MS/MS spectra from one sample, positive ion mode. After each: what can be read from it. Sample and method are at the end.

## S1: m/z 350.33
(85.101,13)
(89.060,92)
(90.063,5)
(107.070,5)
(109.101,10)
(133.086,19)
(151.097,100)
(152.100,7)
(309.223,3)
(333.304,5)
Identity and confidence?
By mass alone: 109.101 C8H13+, 107.070 C4H11O3+, 89.060 C4H9O2+, 85.101 C6H13+. No formula scored well. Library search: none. Elutes at 11.1 min.

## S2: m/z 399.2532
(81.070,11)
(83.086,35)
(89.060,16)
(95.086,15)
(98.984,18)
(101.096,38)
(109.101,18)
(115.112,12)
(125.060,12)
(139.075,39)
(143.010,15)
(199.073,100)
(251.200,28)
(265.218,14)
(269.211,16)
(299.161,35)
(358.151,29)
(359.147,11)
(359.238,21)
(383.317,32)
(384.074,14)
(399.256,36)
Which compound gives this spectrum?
By mass alone: 109.101 C8H13+, 95.086 C7H11+, 89.060 C4H9O2+, 83.086 C6H11+, 81.070 C6H9+. No formula scored well. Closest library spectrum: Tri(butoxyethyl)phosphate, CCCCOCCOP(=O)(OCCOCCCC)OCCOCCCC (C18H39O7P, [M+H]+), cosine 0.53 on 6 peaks; too weak to name it. Elutes at 11.1 min.

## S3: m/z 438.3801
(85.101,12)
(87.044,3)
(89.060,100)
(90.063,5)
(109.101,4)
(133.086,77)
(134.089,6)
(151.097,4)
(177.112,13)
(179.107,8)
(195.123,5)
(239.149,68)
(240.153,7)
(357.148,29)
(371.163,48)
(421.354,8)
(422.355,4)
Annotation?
By mass alone: 89.060 C4H9O2+, 85.101 C6H13+. No formula scored well. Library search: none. Elutes at 11.1 min.

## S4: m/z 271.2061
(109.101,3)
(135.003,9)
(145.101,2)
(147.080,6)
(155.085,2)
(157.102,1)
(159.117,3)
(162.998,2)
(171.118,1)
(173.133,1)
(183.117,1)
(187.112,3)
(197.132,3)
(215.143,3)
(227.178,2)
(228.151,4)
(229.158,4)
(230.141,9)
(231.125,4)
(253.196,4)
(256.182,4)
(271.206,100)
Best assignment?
By mass alone: 173.133 C13H17+, 171.118 C13H15+, 159.117 C12H15+, 157.102 C12H13+, 109.101 C8H13+. No formula scored well. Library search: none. Elutes at 11.1 min.

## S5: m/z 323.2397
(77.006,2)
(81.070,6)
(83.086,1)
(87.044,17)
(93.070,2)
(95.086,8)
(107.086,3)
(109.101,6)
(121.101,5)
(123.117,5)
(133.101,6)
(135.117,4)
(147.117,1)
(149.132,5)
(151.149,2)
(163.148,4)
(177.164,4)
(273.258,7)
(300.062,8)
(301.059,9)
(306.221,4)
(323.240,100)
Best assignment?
By mass alone: 151.149 C11H19+, 147.117 C11H15+, 135.117 C10H15+, 123.117 C9H15+, 109.101 C8H13+, 107.086 C8H11+, 95.086 C7H11+, 93.070 C7H9+, 87.044 C4H7O2+, 83.086 C6H11+, 81.070 C6H9+. No formula scored well. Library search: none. Elutes at 11.2 min.

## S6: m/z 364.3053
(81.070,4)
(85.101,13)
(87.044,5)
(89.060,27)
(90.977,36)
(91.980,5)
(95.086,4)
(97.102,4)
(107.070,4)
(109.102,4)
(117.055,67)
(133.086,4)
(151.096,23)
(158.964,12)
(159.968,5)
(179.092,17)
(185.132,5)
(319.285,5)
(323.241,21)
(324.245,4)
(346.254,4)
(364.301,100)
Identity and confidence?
By mass alone: 117.055 C5H9O3+, 109.102 C8H13+, 107.070 C4H11O3+, 97.102 C7H13+, 95.086 C7H11+, 89.060 C4H9O2+, 87.044 C4H7O2+, 85.101 C6H13+, 81.070 C6H9+. No formula scored well. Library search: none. Elutes at 11.2 min.

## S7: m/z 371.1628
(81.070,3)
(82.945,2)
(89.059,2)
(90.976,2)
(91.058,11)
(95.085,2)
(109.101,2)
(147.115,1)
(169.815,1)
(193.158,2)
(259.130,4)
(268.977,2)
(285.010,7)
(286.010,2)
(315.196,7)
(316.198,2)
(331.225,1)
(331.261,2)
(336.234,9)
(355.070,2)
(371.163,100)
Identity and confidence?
Likely siloxane background ion. This scan alone may not settle the call. Elutes at 11.2 min.

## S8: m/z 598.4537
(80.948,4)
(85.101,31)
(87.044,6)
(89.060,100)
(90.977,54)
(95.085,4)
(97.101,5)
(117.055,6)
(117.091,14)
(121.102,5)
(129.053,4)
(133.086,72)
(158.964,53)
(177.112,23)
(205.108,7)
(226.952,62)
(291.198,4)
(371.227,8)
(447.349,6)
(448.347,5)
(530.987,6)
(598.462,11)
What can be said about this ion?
By mass alone: 121.102 C9H13+, 117.055 C5H9O3+, 89.060 C4H9O2+, 87.044 C4H7O2+, 85.101 C6H13+. No formula scored well. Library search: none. Elutes at 11.3 min.

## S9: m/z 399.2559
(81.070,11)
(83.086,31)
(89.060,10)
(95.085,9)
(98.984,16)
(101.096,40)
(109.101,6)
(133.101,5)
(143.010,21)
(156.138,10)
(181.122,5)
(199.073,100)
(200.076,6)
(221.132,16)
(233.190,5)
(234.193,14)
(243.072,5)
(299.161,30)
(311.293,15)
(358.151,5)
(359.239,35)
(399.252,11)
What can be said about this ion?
By mass alone: 89.060 C4H9O2+, 83.086 C6H11+, 81.070 C6H9+. No formula scored well. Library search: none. Elutes at 11.3 min.

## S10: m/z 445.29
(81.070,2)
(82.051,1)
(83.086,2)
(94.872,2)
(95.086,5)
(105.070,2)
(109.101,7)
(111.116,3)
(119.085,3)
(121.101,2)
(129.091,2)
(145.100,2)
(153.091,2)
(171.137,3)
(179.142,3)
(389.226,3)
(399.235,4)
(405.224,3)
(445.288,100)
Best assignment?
By mass alone: 111.116 C8H15+, 105.070 C8H9+, 95.086 C7H11+, 83.086 C6H11+, 81.070 C6H9+. No formula scored well. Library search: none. Elutes at 11.3 min.

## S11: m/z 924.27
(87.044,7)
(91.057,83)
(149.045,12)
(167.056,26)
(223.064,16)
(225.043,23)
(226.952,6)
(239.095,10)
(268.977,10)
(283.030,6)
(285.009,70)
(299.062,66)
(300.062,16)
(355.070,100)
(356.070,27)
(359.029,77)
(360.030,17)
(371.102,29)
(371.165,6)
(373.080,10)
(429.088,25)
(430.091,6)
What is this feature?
Likely siloxane background ion. Elutes at 11.3 min.

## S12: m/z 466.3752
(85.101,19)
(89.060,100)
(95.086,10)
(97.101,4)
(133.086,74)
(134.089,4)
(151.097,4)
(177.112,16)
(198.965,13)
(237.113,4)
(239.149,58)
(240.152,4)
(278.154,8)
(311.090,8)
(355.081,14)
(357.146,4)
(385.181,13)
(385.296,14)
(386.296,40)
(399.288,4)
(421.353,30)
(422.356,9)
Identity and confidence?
By mass alone: 95.086 C7H11+, 89.060 C4H9O2+, 85.101 C6H13+. No formula scored well. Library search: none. Elutes at 11.3 min.

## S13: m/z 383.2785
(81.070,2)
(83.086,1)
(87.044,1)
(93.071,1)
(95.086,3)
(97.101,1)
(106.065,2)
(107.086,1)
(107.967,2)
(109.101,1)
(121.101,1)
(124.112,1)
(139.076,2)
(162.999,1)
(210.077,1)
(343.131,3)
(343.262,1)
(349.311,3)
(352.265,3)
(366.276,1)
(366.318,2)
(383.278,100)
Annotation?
By mass alone: 124.112 C8H14N+, 121.101 C9H13+, 109.101 C8H13+, 107.086 C8H11+, 106.065 C7H8N+, 97.101 C7H13+, 95.086 C7H11+, 93.071 C7H9+, 87.044 C4H7O2+, 83.086 C6H11+, 81.070 C6H9+. No formula scored well. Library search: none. Elutes at 11.3 min.

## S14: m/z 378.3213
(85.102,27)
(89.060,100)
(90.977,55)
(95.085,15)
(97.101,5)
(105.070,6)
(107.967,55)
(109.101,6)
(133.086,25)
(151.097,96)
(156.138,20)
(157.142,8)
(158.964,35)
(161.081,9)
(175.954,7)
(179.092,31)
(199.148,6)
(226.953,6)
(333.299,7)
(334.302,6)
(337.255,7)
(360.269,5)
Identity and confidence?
By mass alone: 109.101 C8H13+, 95.085 C7H11+, 89.060 C4H9O2+, 85.102 C6H13+. No formula scored well. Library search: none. Elutes at 11.4 min.

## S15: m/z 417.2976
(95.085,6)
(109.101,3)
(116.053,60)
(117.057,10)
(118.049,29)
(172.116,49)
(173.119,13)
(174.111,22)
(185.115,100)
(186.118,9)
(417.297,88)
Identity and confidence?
By mass alone: 118.049 C4H8NO3+, 95.085 C7H11+. No formula scored well. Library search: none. Elutes at 11.4 min.

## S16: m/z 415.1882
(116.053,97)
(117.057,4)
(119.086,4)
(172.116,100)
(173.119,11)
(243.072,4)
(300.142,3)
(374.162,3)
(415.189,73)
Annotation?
No formula scored well. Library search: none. Elutes at 11.4 min.

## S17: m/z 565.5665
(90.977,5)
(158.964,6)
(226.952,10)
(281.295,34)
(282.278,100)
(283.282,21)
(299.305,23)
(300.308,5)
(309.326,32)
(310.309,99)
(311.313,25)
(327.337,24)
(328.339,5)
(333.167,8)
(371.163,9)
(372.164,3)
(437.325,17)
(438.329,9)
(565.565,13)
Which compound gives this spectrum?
No formula scored well. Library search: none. Elutes at 11.4 min.

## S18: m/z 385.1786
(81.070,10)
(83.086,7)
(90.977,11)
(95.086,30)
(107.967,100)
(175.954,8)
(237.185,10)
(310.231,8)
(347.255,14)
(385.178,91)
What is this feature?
By mass alone: 95.086 C7H11+, 83.086 C6H11+, 81.070 C6H9+. No formula scored well. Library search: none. Elutes at 11.5 min.

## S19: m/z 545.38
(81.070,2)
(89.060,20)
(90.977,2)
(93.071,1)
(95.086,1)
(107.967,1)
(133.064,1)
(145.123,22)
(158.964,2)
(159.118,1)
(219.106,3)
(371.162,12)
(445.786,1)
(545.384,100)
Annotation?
By mass alone: 159.118 C12H15+, 95.086 C7H11+, 93.071 C7H9+, 89.060 C4H9O2+, 81.070 C6H9+. No formula scored well. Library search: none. Elutes at 11.5 min.

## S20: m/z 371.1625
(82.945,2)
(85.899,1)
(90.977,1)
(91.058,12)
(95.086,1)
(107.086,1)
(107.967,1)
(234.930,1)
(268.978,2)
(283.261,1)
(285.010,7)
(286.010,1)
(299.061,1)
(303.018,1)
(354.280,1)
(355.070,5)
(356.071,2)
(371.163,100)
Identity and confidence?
Likely siloxane background ion. Elutes at 11.5 min.

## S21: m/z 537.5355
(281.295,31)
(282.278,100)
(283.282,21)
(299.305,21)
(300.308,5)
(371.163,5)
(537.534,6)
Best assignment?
No formula scored well. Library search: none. Elutes at 11.6 min.

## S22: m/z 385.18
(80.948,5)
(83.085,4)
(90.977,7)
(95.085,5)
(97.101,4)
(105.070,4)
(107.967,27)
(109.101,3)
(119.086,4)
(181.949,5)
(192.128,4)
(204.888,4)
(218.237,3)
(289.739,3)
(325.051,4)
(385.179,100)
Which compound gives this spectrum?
By mass alone: 119.086 C9H11+, 109.101 C8H13+, 105.070 C8H9+, 97.101 C7H13+, 83.085 C6H11+. No formula scored well. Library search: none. Elutes at 11.6 min.

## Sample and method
Source given for the study: environmental samples
Mass spectrometer: Q Exactive
Preparation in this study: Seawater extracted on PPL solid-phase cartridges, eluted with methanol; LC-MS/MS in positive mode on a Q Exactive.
Run details: material: seawater dissolved organic matter; extract: PPL solid-phase extraction; method: positive mode
Study: Marine DOM Hawaii K-Bay Survey
Accession: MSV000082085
